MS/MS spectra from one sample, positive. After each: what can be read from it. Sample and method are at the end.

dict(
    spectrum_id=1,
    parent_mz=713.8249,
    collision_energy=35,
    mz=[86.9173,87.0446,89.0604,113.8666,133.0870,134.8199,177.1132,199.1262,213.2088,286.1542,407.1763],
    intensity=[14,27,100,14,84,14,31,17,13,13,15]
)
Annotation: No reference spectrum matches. No confident formula. Low-mass fragments fit 89.0604 C4H9O2+, 87.0446 C4H7O2+. Commonly read as 89.0604 (polyethylene glycol unit), though other structures fit. Eluted at 1.4 min.

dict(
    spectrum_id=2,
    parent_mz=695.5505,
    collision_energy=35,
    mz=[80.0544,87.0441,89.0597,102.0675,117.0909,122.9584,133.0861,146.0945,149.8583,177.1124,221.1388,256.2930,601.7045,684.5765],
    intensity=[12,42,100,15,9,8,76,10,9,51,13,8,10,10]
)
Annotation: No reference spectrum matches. No confident formula. Low-mass fragments fit 117.0909 C6H13O2+, 89.0597 C4H9O2+, 87.0441 C4H7O2+. Commonly read as 89.0597 (polyethylene glycol unit), though other structures fit. Eluted at 1.4 min.

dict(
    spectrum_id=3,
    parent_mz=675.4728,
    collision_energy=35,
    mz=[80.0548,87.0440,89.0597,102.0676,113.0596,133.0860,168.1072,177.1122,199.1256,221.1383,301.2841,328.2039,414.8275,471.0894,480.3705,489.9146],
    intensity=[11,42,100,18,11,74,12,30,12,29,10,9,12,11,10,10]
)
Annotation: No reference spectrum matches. No confident formula. Low-mass fragments fit 113.0596 C6H9O2+, 89.0597 C4H9O2+, 87.0440 C4H7O2+. Commonly read as 89.0597 (polyethylene glycol unit), though other structures fit. Eluted at 1.4 min.

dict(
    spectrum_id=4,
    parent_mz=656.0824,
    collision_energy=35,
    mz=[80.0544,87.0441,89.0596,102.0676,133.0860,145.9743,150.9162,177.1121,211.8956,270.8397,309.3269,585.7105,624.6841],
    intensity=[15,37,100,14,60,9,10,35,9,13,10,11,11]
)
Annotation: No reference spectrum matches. No confident formula. Low-mass fragments fit 89.0596 C4H9O2+, 87.0441 C4H7O2+. Commonly read as 89.0596 (polyethylene glycol unit), though other structures fit. Eluted at 1.4 min.

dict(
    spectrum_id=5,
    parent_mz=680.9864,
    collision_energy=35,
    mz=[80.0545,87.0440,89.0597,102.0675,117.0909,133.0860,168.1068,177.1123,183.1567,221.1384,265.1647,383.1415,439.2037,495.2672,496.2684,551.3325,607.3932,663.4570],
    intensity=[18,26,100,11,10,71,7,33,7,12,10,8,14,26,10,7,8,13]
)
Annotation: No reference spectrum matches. No confident formula. Low-mass fragments fit 117.0909 C6H13O2+, 89.0597 C4H9O2+, 87.0440 C4H7O2+. Commonly read as 89.0597 (polyethylene glycol unit), though other structures fit. Eluted at 1.4 min.

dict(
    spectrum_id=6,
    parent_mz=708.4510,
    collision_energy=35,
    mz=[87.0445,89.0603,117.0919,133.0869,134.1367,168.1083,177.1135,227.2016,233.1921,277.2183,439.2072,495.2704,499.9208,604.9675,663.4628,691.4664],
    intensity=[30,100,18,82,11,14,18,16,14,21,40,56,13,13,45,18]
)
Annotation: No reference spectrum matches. No confident formula. Low-mass fragments fit 89.0603 C4H9O2+, 87.0445 C4H7O2+. Commonly read as 89.0603 (polyethylene glycol unit), though other structures fit. The spectrum may be mixed. Eluted at 1.4 min.

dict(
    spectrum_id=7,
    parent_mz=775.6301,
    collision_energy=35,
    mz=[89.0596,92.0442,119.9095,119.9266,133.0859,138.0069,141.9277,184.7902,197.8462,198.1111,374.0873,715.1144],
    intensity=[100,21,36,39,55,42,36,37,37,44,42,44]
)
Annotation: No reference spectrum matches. No confident formula. Low-mass fragments fit 89.0596 C4H9O2+. Commonly read as 89.0596 (polyethylene glycol unit), though other structures fit. Eluted at 1.4 min.

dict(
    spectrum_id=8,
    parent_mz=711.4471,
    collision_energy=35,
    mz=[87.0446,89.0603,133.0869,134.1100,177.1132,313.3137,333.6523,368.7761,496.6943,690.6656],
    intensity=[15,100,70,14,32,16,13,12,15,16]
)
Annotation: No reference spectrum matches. No confident formula. Low-mass fragments fit 89.0603 C4H9O2+, 87.0446 C4H7O2+. Commonly read as 89.0603 (polyethylene glycol unit), though other structures fit. The spectrum may be mixed. Eluted at 1.4 min.

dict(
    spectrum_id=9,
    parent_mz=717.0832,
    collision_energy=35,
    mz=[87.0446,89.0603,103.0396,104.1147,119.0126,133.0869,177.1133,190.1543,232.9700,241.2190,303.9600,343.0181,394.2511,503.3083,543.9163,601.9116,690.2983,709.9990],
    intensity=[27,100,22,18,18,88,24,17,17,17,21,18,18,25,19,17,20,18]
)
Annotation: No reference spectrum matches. No confident formula. Low-mass fragments fit 103.0396 C4H7O3+, 89.0603 C4H9O2+, 87.0446 C4H7O2+. Commonly read as 89.0603 (polyethylene glycol unit), though other structures fit. Eluted at 1.4 min.

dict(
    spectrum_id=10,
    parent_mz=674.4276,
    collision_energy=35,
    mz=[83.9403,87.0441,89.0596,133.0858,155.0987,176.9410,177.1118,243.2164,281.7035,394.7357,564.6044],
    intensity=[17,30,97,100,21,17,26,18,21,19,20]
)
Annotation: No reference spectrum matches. No confident formula. Low-mass fragments fit 89.0596 C4H9O2+, 87.0441 C4H7O2+. Commonly read as 89.0596 (polyethylene glycol unit), though other structures fit. The spectrum may be mixed. Eluted at 1.4 min.

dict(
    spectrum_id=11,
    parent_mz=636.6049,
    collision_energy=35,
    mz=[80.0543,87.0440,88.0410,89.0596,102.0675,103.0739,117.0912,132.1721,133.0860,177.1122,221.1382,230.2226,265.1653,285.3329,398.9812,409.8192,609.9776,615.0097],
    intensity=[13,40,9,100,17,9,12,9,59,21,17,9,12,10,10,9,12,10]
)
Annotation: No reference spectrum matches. No confident formula. Low-mass fragments fit 117.0912 C6H13O2+, 89.0596 C4H9O2+, 87.0440 C4H7O2+. Commonly read as 89.0596 (polyethylene glycol unit), though other structures fit. Eluted at 1.4 min.

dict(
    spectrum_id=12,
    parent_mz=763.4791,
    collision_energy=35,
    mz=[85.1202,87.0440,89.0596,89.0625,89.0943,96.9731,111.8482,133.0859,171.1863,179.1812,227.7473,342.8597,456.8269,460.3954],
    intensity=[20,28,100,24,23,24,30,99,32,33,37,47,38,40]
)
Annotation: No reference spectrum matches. No confident formula. Low-mass fragments fit 171.1863 C10H23N2+, 89.0596 C4H9O2+, 87.0440 C4H7O2+. Commonly read as 89.0596 (polyethylene glycol unit), though other structures fit. Eluted at 1.4 min.

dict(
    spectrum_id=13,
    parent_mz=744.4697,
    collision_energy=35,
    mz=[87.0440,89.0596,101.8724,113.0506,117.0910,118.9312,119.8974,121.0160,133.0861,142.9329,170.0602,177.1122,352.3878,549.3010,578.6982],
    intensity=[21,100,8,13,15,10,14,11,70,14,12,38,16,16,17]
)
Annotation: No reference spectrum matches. Tentative formulas, best first: C42H66NO10+ 0.32. Low-mass fragments fit 117.0910 C6H13O2+, 89.0596 C4H9O2+, 87.0440 C4H7O2+. Commonly read as 89.0596 (polyethylene glycol unit), though other structures fit. Eluted at 1.4 min.

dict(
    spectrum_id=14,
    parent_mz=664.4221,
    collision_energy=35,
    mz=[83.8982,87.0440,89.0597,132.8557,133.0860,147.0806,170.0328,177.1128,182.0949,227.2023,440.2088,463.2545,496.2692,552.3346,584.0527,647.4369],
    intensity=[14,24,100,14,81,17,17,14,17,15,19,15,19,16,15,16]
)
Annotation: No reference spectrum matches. No confident formula. Low-mass fragments fit 89.0597 C4H9O2+, 87.0440 C4H7O2+. Commonly read as 89.0597 (polyethylene glycol unit), though other structures fit. Eluted at 1.4 min.

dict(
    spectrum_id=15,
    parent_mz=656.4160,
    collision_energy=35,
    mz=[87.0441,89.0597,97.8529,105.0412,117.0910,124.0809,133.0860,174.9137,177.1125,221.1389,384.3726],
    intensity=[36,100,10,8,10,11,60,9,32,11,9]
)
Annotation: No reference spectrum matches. No confident formula. Low-mass fragments fit 117.0910 C6H13O2+, 89.0597 C4H9O2+, 87.0441 C4H7O2+. Commonly read as 89.0597 (polyethylene glycol unit), though other structures fit. Eluted at 1.4 min.

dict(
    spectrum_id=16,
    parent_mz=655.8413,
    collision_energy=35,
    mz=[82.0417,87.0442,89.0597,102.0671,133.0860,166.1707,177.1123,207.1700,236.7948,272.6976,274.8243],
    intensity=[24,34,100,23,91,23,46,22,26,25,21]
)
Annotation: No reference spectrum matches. No confident formula. Low-mass fragments fit 89.0597 C4H9O2+, 87.0442 C4H7O2+. Commonly read as 89.0597 (polyethylene glycol unit), though other structures fit. Eluted at 1.4 min.

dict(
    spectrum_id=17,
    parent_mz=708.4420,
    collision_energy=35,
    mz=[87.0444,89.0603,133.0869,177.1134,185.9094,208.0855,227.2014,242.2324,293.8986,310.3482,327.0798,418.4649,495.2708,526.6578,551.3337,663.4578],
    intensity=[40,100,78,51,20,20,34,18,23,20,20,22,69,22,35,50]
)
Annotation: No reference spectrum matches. No confident formula. Low-mass fragments fit 89.0603 C4H9O2+, 87.0444 C4H7O2+. Commonly read as 89.0603 (polyethylene glycol unit), though other structures fit. Eluted at 1.4 min.

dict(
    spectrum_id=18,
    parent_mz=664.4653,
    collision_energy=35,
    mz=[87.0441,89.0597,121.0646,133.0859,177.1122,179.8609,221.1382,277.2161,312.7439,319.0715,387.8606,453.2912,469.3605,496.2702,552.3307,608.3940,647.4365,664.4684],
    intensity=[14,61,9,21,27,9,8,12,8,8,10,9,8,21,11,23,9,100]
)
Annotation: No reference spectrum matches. No confident formula. Losses from the precursor: NH3 to 647.4365. Low-mass fragments fit 121.0646 C8H9O+, 89.0597 C4H9O2+, 87.0441 C4H7O2+. Commonly read as 89.0597 (polyethylene glycol unit), though other structures fit. Eluted at 1.4 min.

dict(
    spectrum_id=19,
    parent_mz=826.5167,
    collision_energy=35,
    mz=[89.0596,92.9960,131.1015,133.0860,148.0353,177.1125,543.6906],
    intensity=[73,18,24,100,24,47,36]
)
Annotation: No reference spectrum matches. No confident formula. Low-mass fragments fit 89.0596 C4H9O2+. Commonly read as 89.0596 (polyethylene glycol unit), though other structures fit. Eluted at 1.4 min.

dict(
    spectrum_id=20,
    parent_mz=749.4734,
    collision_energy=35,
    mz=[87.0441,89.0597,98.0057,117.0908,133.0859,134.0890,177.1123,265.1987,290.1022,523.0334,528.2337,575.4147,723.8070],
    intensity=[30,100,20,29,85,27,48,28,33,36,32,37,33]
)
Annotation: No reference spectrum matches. No confident formula. Low-mass fragments fit 117.0908 C6H13O2+, 89.0597 C4H9O2+, 87.0441 C4H7O2+. Commonly read as 89.0597 (polyethylene glycol unit), though other structures fit. Eluted at 1.4 min.

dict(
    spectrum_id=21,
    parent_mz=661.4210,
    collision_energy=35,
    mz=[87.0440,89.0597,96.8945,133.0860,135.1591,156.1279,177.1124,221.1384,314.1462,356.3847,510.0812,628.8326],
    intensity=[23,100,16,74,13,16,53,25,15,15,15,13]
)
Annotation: Best ion formula, uncertain: C30H62NO14+. What was isolated is the M+1 isotope of that ion. Eluted at 1.5 min.

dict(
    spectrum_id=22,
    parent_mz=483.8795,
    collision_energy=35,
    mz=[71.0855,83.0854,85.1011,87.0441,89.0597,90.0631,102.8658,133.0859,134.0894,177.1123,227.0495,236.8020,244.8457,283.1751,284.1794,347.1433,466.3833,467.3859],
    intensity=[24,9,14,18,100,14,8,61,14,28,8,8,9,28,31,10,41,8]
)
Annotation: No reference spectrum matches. No confident formula. Low-mass fragments fit 89.0597 C4H9O2+, 87.0441 C4H7O2+, 85.1011 C6H13+, 83.0854 C6H11+, 71.0855 C5H11+. Commonly read as 89.0597 (polyethylene glycol unit), though other structures fit. The spectrum may be mixed. Eluted at 1.5 min.

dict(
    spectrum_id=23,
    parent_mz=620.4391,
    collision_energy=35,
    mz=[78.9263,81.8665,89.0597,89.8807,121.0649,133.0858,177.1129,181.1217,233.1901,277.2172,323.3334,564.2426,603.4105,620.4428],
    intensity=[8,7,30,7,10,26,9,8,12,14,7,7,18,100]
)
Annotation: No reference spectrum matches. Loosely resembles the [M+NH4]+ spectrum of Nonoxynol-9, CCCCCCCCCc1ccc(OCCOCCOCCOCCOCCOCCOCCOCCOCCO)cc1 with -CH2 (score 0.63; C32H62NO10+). No confident formula. Losses from the precursor: NH3 to 603.4105. Low-mass fragments fit 121.0649 C8H9O+, 89.0597 C4H9O2+. Commonly read as 89.0597 (polyethylene glycol unit), though other structures fit. Eluted at 1.5 min.

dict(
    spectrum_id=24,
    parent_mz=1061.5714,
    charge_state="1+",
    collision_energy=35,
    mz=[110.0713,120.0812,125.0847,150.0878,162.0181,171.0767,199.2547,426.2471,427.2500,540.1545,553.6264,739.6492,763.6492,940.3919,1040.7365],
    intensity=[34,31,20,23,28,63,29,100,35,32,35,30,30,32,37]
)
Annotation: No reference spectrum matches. No confident formula. Low-mass fragments fit 171.0767 C7H11N2O3+, 120.0812 C8H10N+, 110.0713 C5H8N3+. Commonly read as 120.0812 (phenylalanine immonium), 110.0713 (histidine immonium), though other structures fit. The spectrum may be mixed. Eluted at 1.5 min.

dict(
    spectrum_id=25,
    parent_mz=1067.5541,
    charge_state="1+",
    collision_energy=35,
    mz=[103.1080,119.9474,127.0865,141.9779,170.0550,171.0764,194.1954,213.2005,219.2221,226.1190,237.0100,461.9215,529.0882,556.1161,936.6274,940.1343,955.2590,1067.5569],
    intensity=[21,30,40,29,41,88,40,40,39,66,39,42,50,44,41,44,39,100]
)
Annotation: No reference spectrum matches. No confident formula. Low-mass fragments fit 171.0764 C7H11N2O3+, 127.0865 C6H11N2O+. Eluted at 1.5 min.

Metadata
Sample origin: Homo sapiens
MS platform: Obitrap ID-X Tribrid
Study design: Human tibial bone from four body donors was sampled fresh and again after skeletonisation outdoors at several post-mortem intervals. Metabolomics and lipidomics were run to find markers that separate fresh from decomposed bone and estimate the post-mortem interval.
Run details: method: reversed-phase C18, positive ESI, lipidomics; clinical group: deceased body donor; decomposition stage: Fresh; time: 2-10 days (fresh, pre-placement); material: tibial bone
Title: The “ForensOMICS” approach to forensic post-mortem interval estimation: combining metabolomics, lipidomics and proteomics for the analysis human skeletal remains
